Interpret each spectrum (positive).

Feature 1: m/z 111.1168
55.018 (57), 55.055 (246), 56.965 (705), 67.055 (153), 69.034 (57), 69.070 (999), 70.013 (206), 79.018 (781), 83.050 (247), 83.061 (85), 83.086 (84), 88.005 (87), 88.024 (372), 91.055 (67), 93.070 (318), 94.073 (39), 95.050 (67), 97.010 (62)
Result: The ion is C8H15+. This scan alone may not settle the call. It comes off at 7.4 min.

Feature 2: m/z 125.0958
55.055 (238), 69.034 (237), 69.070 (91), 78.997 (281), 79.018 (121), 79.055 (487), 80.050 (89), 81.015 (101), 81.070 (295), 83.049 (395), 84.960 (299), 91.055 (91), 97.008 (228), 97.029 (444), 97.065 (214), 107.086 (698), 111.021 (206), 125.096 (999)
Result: Ion C8H13O+, likely [M+H]+ of C8H12O; structure open. Confidence 0.77. It comes off at 7.4 min.
Fragment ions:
- m/z 125.096 precursor
- m/z 107.086 C8H11+ loss of H2O
- m/z 97.065 C6H9O+ loss of C2H4
- m/z 91.055 C7H7+ loss of CH6O
- m/z 83.049 C5H7O+ loss of C3H6
- m/z 81.070 C6H9+ loss of C2H4O
- m/z 79.055 C6H7+ loss of C2H6O
- m/z 69.070 C5H9+ loss of C3H4O
- m/z 69.034 C4H5O+ loss of C4H8
- m/z 55.055 C4H7+ loss of C4H6O

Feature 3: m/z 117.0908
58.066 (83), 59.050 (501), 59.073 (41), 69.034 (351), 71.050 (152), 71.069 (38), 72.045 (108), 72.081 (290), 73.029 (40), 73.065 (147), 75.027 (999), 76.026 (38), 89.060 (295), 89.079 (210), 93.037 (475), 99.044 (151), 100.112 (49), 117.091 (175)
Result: The ion is C6H13O2+. Possibly formed in the source. Some main peaks are unassigned, so the spectrum may be mixed. It comes off at 7.4 min.

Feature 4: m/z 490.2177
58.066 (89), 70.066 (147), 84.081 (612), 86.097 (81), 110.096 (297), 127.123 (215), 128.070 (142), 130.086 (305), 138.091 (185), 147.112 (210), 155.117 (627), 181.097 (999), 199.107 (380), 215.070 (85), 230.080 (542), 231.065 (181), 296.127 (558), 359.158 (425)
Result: Small ions: 147.112 C6H15N2O2+, 138.091 C8H12NO+, 128.070 C6H10NO2+, 127.123 C7H15N2+, 110.096 C7H12N+, 86.097 C5H12N+, 84.081 C5H10N+, 70.066 C4H8N+. Possible markers: 84.081 (lysine or pipecolate immonium). It comes off at 7.5 min.

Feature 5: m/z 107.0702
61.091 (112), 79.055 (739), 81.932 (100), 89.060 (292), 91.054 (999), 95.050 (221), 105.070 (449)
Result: Ion C4H11O3+, likely [M+H]+ of C4H10O3; structure open. It comes off at 7.5 min.

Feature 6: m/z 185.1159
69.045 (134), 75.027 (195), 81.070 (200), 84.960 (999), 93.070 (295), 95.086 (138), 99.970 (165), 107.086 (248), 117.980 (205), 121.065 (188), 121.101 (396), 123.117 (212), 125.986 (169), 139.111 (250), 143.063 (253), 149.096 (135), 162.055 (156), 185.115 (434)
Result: Ion C10H17O3+, likely [M+H]+ of C10H16O3; structure open. It comes off at 7.5 min.

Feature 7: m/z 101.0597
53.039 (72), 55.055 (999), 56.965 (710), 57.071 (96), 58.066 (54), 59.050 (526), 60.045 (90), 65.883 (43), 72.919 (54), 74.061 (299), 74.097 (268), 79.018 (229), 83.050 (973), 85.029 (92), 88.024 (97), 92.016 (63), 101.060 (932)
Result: Ion C5H9O2+, likely [M+H]+ of C5H8O2; structure open. This scan alone may not settle the call. Confidence 0.89. It comes off at 7.5 min.
Fragment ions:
- m/z 101.060 precursor
- m/z 85.029 C4H5O2+ loss of CH4
- m/z 83.050 C5H7O+ loss of H2O
- m/z 59.050 C3H7O+ loss of C2H2O
- m/z 57.071 C4H9+ loss of CO2
- m/z 55.055 C4H7+ loss of CH2O2
- m/z 53.039 C4H5+ loss of CH4O2
Candidates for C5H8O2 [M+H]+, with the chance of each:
- Acetylacetone, CC(=O)CC(C)=O, p=0.31
- Gamma-Valerolactone, CC1CCC(=O)O1, p=0.04
- 3,3-Dimethylacrylic acid, CC(C)=CC(=O)O, p=0.03
- Glutaraldehyde, O=CCCCC=O, p=0.03
- Tiglic acid, CC=C(C)C(=O)O, p=0.03
- other, p=0.56

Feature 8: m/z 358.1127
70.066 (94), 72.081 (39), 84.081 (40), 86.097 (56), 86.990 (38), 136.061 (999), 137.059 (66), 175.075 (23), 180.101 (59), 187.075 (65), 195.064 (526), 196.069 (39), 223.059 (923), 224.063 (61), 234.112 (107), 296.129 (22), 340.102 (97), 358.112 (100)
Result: Ion formula probably C15H20NO9+. The call may need more than this one scan. Confidence 0.55. It comes off at 7.5 min.
Fragment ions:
- m/z 358.112 precursor
- m/z 340.102 C15H18NO8+ loss of H2O
- m/z 234.112 C13H16NO3+ loss of C2H4O6
- m/z 223.059 C11H11O5+ loss of C4H9NO4
- m/z 195.064 C10H11O4+ loss of C5H9NO5
- m/z 187.075 C12H11O2+ loss of C3H9NO7
- m/z 180.101 C10H14NO2+ loss of C5H6O7
- m/z 137.059 C8H9O2+
- m/z 136.061 C4H10NO4+
- m/z 86.097 C5H12N+
- m/z 84.081 C5H10N+
- m/z 70.066 C4H8N+

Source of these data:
Organisms in the study include: Bacteria, Fungi
MS platform: Q Exactive Plus
Study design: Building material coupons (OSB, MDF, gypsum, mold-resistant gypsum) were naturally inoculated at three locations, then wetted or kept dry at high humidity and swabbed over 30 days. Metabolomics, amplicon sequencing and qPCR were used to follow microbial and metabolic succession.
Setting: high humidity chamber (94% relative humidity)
Material: building material coupon swab
Project: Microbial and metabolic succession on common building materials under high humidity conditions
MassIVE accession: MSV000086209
